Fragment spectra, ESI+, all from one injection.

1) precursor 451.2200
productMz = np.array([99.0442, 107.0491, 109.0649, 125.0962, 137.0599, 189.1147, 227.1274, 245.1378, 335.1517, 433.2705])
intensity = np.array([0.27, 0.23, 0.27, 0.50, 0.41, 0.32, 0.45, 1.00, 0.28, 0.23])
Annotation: Formula candidates: C20H35O11+ (90% of fragment height). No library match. Observed at 3.2 min.

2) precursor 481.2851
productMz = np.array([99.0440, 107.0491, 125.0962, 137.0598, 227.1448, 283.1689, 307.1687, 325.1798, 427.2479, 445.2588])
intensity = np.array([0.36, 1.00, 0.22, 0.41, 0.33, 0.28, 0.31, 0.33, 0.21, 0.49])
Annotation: No formula scored well. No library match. Observed at 3.2 min.

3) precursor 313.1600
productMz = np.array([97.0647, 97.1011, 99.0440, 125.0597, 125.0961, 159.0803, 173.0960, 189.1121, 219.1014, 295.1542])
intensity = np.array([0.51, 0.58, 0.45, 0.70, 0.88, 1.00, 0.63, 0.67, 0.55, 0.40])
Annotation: Fragments with one fitting formula: 97.1011 C7H13+. No formula scored well. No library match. Observed at 3.2 min.

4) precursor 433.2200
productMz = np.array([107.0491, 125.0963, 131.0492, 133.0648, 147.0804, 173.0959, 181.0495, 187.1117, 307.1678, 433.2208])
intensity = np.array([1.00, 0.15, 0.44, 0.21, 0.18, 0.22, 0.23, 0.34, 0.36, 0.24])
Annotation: Ion C24H33O7+, likely [M+H]+ of C24H32O7; structure open. Confidence 0.79. Observed at 3.2 min.
Assigned peaks: 107.0491 C7H7O+ | 131.0492 C9H7O+ | 133.0648 C9H9O+ | 147.0804 C10H11O+ | 173.0959 C12H13O+ | 181.0495 C9H9O4+ | 187.1117 C13H15O+ | 307.1678 C21H23O2+ (loss of C3H10O5) | 433.2208 C24H33O7+ precursor

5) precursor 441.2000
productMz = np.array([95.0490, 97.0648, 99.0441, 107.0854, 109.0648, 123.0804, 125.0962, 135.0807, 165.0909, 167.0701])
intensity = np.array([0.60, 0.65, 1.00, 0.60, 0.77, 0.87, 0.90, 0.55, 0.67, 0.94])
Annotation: [M+H]+ of C24H28N2O6; a weak lead is Diferuloyl putrescine, COc1cc(C=CC(=O)NCCCCNC(=O)C=Cc2ccc(O)c(OC)c2)ccc1O or something close to it. A better scan would help confirm this. Confidence 0.66. Observed at 3.2 min.
Possible structures for C24H28N2O6 [M+H]+ (probability): Diferuloyl putrescine, COc1cc(C=CC(=O)NCCCCNC(=O)C=Cc2ccc(O)c(OC)c2)ccc1O: 31% | COc1ccc(C=CC(=O)NCCCCNC(=O)C=Cc2ccc(OC)c(O)c2)cc1O: 6% | other: 63%
Assigned peaks: 95.0490 C6H7O+ | 97.0648 C6H9O+ | 99.0441 C5H7O2+ | 107.0854 C8H11+ | 109.0648 C7H9O+ | 165.0909 C10H13O2+ | 167.0701 C9H11O3+

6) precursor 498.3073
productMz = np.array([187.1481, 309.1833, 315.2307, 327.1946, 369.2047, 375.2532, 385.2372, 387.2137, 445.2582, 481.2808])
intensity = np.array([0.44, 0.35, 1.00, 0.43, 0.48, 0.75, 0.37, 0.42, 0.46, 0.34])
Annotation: Ion C26H44NO8+, likely [M+NH4]+ of C26H40O8; structure open. Confidence 0.86. Observed at 3.2 min.
Assigned peaks: 187.1481 C14H19+ | 315.2307 C21H31O2+ (loss of C5H13NO6) | 369.2047 C23H29O4+ (loss of C3H15NO4) | 375.2532 C23H35O4+ (loss of C3H9NO4) | 385.2372 C24H33O4+ (loss of C2H11NO4) | 387.2137 C23H31O5+ (loss of C3H13NO3) | 445.2582 C26H37O6+ (loss of 2 H2O + NH3) | 481.2808 C26H41O8+ (loss of NH3)

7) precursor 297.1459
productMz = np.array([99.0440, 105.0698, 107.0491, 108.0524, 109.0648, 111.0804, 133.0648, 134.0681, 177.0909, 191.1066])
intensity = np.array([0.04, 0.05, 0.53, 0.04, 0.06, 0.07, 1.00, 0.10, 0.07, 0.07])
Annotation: Ion formula probably C19H21O3+. A better scan would help confirm this. Confidence 0.82. Observed at 3.3 min.
Assigned peaks: 105.0698 C8H9+ (loss of C11H12O3) | 107.0491 C7H7O+ (loss of C12H14O2) | 109.0648 C7H9O+ (loss of C12H12O2) | 111.0804 C7H11O+ (loss of C12H10O2) | 133.0648 C9H9O+ (loss of C10H12O2) | 177.0909 C11H13O2+ (loss of C8H8O) | 191.1066 C12H15O2+ (loss of C7H6O)

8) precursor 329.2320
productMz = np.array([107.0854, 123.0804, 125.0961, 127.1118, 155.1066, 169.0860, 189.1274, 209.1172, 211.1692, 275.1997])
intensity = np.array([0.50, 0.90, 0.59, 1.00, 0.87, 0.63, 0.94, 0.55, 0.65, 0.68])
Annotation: Ion C18H33O5+, likely [M+H]+ of C18H32O5; structure open. Confidence 0.84. Observed at 3.3 min.
Assigned peaks: 107.0854 C8H11+ | 127.1118 C8H15O+ | 155.1066 C9H15O2+ (loss of C9H18O3) | 169.0860 C9H13O3+ (loss of C9H20O2) | 211.1692 C13H23O2+ (loss of C5H10O3) | 275.1997 C18H27O2+ (loss of 3 H2O)

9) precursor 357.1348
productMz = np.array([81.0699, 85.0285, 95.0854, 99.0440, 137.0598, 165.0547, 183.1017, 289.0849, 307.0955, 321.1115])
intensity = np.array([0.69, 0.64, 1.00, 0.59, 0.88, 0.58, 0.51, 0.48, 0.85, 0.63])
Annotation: Ion formula probably C20H21O6+. A better scan would help confirm this. Confidence 0.82. Observed at 3.3 min.
Possible structures for C20H20O6 [M+H]+ (probability): Balanophonin, COc1cc(C2Oc3c(OC)cc(C=CC=O)cc3C2CO)ccc1O: 31% | COc1cc2c(cc1O)-c1c(OC)cc(C=CC=O)cc1C(CO)C2O: 3% | other: 66%
Assigned peaks: 81.0699 C6H9+ | 85.0285 C4H5O2+ | 95.0854 C7H11+ | 99.0440 C5H7O2+ | 137.0598 C8H9O2+ | 165.0547 C9H9O3+ (loss of C11H12O3) | 183.1017 C10H15O3+ (loss of C10H6O3) | 289.0849 C19H13O3+ (loss of CH8O3) | 307.0955 C19H15O4+ (loss of CH6O2) | 321.1115 C20H17O4+ (loss of 2 H2O)

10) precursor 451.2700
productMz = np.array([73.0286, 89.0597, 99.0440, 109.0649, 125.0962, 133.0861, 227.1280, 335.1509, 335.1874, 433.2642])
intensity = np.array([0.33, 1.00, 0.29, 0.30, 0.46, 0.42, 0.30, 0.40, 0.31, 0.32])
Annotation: Fragments with one fitting formula: 89.0597 C4H9O2+, 73.0286 C3H5O2+. Formula candidates: C25H39O7+ (91% of fragment height). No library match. Observed at 3.3 min.

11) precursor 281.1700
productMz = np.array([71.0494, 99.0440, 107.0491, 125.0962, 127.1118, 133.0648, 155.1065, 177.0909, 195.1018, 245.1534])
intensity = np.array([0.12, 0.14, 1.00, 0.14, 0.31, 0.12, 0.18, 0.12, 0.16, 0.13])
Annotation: No formula scored well. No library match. Observed at 3.3 min.

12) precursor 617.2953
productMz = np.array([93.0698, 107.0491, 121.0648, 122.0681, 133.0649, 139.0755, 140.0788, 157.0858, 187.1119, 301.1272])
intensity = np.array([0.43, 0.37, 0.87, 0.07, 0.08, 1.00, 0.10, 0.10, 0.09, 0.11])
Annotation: Ion formula probably C33H45O11+. Confidence 0.79. Observed at 3.3 min.
Assigned peaks: 93.0698 C7H9+ | 107.0491 C7H7O+ | 121.0648 C8H9O+ | 133.0649 C9H9O+ | 139.0755 C8H11O2+ | 157.0858 C8H13O3+ | 187.1119 C13H15O+ | 301.1272 C14H21O7+

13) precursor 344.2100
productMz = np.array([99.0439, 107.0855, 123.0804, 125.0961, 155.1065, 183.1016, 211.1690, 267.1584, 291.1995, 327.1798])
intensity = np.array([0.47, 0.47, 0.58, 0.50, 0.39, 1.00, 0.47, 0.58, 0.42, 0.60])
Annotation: Ion formula probably C17H30NO6+. A better scan would help confirm this. Confidence 0.69. Observed at 3.3 min.
Assigned peaks: 99.0439 C5H7O2+ | 107.0855 C8H11+ | 155.1065 C9H15O2+ (loss of C8H15NO4) | 183.1016 C10H15O3+ (loss of C7H15NO3) | 211.1690 C13H23O2+ (loss of C4H7NO4) | 267.1584 C15H23O4+ (loss of C2H7NO2) | 327.1798 C17H27O6+ (loss of NH3)

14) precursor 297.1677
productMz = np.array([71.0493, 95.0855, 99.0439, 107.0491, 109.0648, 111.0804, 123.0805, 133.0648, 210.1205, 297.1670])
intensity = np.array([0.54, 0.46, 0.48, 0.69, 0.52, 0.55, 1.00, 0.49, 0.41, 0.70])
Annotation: Ion formula probably C16H25O5+. A better scan would help confirm this. Confidence 0.79. Observed at 3.3 min.
Assigned peaks: 71.0493 C4H7O+ | 95.0855 C7H11+ | 99.0439 C5H7O2+ (loss of C11H18O3) | 107.0491 C7H7O+ (loss of C9H18O4) | 109.0648 C7H9O+ (loss of C9H16O4) | 111.0804 C7H11O+ (loss of C9H14O4) | 133.0648 C9H9O+ (loss of C7H16O4) | 297.1670 C16H25O5+ precursor

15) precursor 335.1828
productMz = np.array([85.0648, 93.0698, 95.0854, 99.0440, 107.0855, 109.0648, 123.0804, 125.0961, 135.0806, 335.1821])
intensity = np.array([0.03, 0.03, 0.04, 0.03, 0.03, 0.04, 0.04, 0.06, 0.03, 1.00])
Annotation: Ion C17H28NaO5+, likely [M+Na]+ of C17H28O5; structure open. A better scan would help confirm this. Confidence 0.74. Observed at 3.3 min.
Assigned peaks: 85.0648 C5H9O+ | 93.0698 C7H9+ | 95.0854 C7H11+ | 99.0440 C5H7O2+ | 107.0855 C8H11+ | 109.0648 C7H9O+ | 335.1821 C17H28NaO5+ precursor

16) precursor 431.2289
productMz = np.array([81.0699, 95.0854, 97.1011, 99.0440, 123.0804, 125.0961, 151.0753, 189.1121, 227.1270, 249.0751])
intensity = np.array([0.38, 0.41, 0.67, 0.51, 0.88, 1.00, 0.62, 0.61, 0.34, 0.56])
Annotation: Ion formula probably C21H35O9+. Observed at 3.3 min.
Assigned peaks: 81.0699 C6H9+ | 95.0854 C7H11+ | 97.1011 C7H13+ | 99.0440 C5H7O2+ | 151.0753 C9H11O2+ | 189.1121 C9H17O4+ | 227.1270 C12H19O4+

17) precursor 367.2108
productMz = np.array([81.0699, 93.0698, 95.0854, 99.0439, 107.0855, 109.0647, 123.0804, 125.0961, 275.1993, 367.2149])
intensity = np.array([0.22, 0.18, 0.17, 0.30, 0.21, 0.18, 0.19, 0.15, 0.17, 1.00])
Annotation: Ion C20H31O6+, likely [M+H]+ of C20H30O6; structure open. A better scan would help confirm this. Confidence 0.77. Observed at 3.3 min.
Assigned peaks: 81.0699 C6H9+ | 93.0698 C7H9+ | 95.0854 C7H11+ | 99.0439 C5H7O2+ | 107.0855 C8H11+ | 109.0647 C7H9O+ | 275.1993 C18H27O2+ (loss of C2H4O4) | 367.2149 C20H31O6+ precursor

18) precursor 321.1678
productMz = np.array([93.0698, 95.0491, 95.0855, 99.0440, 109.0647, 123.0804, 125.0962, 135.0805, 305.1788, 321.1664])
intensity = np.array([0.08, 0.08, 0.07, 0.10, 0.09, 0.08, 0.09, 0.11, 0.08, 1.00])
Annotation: Ion C16H26NaO5+, likely [M+Na]+ of C16H26O5; structure open. A better scan would help confirm this. Confidence 0.70. Observed at 3.4 min.
Assigned peaks: 93.0698 C7H9+ | 95.0491 C6H7O+ | 95.0855 C7H11+ | 99.0440 C5H7O2+ | 109.0647 C7H9O+ | 321.1664 C16H26NaO5+ precursor

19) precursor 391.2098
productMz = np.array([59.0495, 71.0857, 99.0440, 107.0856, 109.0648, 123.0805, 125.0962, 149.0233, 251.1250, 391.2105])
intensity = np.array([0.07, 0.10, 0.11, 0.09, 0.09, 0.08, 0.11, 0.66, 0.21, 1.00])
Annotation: Ion formula probably C22H31O6+. A better scan would help confirm this. Confidence 0.86. Observed at 3.4 min.
Assigned peaks: 59.0495 C3H7O+ | 71.0857 C5H11+ | 99.0440 C5H7O2+ | 107.0856 C8H11+ | 109.0648 C7H9O+ | 149.0233 C8H5O3+ | 391.2105 C22H31O6+ precursor

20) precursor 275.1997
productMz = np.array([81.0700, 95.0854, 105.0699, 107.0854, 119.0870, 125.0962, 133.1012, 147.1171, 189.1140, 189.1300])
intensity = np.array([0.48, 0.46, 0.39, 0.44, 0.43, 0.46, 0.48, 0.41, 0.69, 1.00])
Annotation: Fragments with one fitting formula: 147.1171 C11H15+, 81.0700 C6H9+. No formula scored well. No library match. Observed at 3.4 min.

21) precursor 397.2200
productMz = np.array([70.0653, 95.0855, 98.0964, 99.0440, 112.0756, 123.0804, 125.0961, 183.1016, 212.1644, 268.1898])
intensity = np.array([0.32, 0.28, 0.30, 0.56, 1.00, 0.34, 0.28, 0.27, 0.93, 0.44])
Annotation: Fragments with one fitting formula: 98.0964 C6H12N+, 70.0653 C4H8N+. No formula scored well. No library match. Observed at 3.4 min.

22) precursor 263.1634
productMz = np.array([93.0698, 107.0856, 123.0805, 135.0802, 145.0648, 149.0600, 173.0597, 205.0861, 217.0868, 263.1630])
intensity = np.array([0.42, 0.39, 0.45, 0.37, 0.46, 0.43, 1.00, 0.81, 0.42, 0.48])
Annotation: Ion C16H23O3+, likely [M+H]+ of C16H22O3; structure open. Confidence 0.86. Observed at 3.4 min.
Assigned peaks: 93.0698 C7H9+ (loss of C9H14O3) | 107.0856 C8H11+ (loss of C8H12O3) | 145.0648 C10H9O+ (loss of C6H14O2) | 149.0600 C9H9O2+ (loss of C7H14O) | 205.0861 C12H13O3+ (loss of C4H10) | 263.1630 C16H23O3+ precursor

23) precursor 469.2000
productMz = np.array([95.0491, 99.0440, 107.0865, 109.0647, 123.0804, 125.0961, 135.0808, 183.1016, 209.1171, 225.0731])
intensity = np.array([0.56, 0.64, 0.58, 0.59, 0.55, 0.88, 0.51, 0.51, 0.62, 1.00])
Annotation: Ion C21H34NaO10+, likely [M+Na]+ of C21H34O10; structure open. A better scan would help confirm this. Confidence 0.83. Observed at 3.4 min.
Assigned peaks: 95.0491 C6H7O+ | 99.0440 C5H7O2+ | 107.0865 C8H11+ | 109.0647 C7H9O+ | 183.1016 C10H15O3+ | 209.1171 C12H17O3+ | 225.0731 C9H14NaO5+

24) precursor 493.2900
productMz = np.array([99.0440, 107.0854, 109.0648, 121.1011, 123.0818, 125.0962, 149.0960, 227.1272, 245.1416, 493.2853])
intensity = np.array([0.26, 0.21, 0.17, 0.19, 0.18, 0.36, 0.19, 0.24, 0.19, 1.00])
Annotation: Ion formula probably C24H42N2NaO7+. Another ion of the same compound would help confirm this. Confidence 0.69. Observed at 3.4 min.
Assigned peaks: 99.0440 C5H7O2+ | 107.0854 C8H11+ | 109.0648 C7H9O+ | 149.0960 C10H13O+ | 493.2853 C24H42N2NaO7+ precursor

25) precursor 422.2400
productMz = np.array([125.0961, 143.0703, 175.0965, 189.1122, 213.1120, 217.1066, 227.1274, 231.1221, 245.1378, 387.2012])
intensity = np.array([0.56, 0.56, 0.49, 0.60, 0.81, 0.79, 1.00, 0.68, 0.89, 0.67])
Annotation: Ion formula probably C19H36NO9+. Observed at 3.4 min.
Assigned peaks: 143.0703 C7H11O3+ | 175.0965 C8H15O4+ | 189.1122 C9H17O4+ | 213.1120 C11H17O4+ | 217.1066 C10H17O5+ | 227.1274 C12H19O4+ (loss of C7H17NO5) | 231.1221 C11H19O5+ (loss of C8H17NO4) | 245.1378 C12H21O5+ (loss of C7H15NO4) | 387.2012 C19H31O8+ (loss of H2O + NH3)

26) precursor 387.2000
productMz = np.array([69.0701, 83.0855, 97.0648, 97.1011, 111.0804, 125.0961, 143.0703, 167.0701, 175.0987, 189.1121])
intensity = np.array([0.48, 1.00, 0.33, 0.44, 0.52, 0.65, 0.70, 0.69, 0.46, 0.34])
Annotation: Ion C19H31O8+, likely [M+H]+ of C19H30O8; structure open. A better scan would help confirm this. Confidence 0.74. Observed at 3.4 min.
Assigned peaks: 69.0701 C5H9+ | 83.0855 C6H11+ | 97.0648 C6H9O+ | 97.1011 C7H13+ | 111.0804 C7H11O+ | 143.0703 C7H11O3+ | 167.0701 C9H11O3+ | 189.1121 C9H17O4+ (loss of C10H14O4)

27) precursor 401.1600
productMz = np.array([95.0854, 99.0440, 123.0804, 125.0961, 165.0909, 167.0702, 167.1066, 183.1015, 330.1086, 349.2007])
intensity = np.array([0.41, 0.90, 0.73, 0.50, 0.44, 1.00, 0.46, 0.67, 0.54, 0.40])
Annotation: Formula candidates: C22H25O7+ (91% of fragment height); C23H21N4O3+ (91% of fragment height). Under C22H25O7+: fragments: 183.1015 C10H15O3+, 167.1066 C10H15O2+, 167.0702 C9H11O3+, 165.0909 C10H13O2+, 99.0440 C5H7O2+, 95.0854 C7H11+. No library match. Observed at 3.4 min.

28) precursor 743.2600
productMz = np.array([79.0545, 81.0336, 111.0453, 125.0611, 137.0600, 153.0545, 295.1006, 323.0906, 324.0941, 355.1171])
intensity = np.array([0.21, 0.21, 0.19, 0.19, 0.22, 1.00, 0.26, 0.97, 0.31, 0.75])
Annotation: Fragments with one fitting formula: 125.0611 C7H9O2+, 111.0453 C6H7O2+, 79.0545 C6H7+. Formula candidates: C34H47O16S+ (100% of fragment height). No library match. Observed at 3.4 min.

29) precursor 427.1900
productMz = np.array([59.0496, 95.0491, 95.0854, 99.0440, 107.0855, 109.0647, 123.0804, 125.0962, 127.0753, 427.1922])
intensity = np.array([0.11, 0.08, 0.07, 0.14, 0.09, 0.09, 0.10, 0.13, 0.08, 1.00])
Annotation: Fragments with one fitting formula: 59.0496 C3H7O+. Formula candidates: C28H27O4+ (96% of fragment height). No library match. Observed at 3.4 min.

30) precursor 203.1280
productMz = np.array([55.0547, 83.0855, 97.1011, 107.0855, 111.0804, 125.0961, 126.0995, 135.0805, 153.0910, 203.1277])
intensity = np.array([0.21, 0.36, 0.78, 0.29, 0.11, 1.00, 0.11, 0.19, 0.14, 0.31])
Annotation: Tentatively COC(=O)CCCCCCCC(=O)O (C10H18O4, [M+H]+). Confidence 0.65. Observed at 3.4 min.
Possible structures for C10H18O4 [M+H]+ (probability): COC(=O)CCCCCCCC(=O)O: 65% | Sebacic acid, O=C(O)CCCCCCCCC(=O)O: 9% | other: 26%
Assigned peaks: 55.0547 C4H7+ (loss of C6H12O4) | 83.0855 C6H11+ (loss of C4H8O4) | 97.1011 C7H13+ (loss of C3H6O4) | 107.0855 C8H11+ (loss of C2H8O4) | 111.0804 C7H11O+ (loss of C3H8O3) | 153.0910 C9H13O2+ (loss of CH6O2) | 203.1277 C10H19O4+ precursor

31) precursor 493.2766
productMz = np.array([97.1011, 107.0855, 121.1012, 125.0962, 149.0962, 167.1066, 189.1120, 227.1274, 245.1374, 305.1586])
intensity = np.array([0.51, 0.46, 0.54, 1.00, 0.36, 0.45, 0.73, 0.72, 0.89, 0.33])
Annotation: Fragments with one fitting formula: 97.1011 C7H13+. Formula candidates: C27H41O8+ (96% of fragment height). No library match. Observed at 3.4 min.

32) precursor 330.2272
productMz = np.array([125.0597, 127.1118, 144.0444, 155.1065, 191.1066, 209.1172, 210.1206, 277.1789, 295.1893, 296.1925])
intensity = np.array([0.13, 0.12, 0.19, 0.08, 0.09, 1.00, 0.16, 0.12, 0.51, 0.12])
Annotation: Ion C17H32NO5+, likely [M+NH4]+ of C17H28O5; structure open. Much of the strong signal is not assigned to this ion. Observed at 3.4 min.

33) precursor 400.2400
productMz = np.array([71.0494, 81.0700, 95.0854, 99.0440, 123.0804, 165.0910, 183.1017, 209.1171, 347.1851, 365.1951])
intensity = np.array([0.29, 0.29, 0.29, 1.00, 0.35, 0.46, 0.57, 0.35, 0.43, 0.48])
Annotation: No formula scored well. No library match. Observed at 3.5 min.

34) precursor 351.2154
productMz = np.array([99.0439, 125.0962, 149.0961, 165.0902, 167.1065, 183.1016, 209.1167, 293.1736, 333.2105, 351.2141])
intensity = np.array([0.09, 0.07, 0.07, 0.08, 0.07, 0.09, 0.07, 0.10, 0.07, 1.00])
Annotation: Ion formula C20H31O5+; adduct and structure open. A better scan would help confirm this. Confidence 0.97. Observed at 3.5 min.
Assigned peaks: 99.0439 C5H7O2+ | 149.0961 C10H13O+ | 165.0902 C10H13O2+ (loss of C10H18O3) | 167.1065 C10H15O2+ (loss of C10H16O3) | 183.1016 C10H15O3+ (loss of C10H16O2) | 209.1167 C12H17O3+ (loss of C8H14O2) | 293.1736 C17H25O4+ (loss of C3H6O) | 351.2141 C20H31O5+ precursor

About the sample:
Species: Homo sapiens
MS platform: Q Exactive
Preparation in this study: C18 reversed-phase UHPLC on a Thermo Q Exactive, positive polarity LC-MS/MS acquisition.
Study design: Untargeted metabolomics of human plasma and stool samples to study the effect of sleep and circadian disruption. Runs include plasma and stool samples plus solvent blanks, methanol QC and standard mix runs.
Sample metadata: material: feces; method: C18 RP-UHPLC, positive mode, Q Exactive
Project: ONR HumanStudy
MassIVE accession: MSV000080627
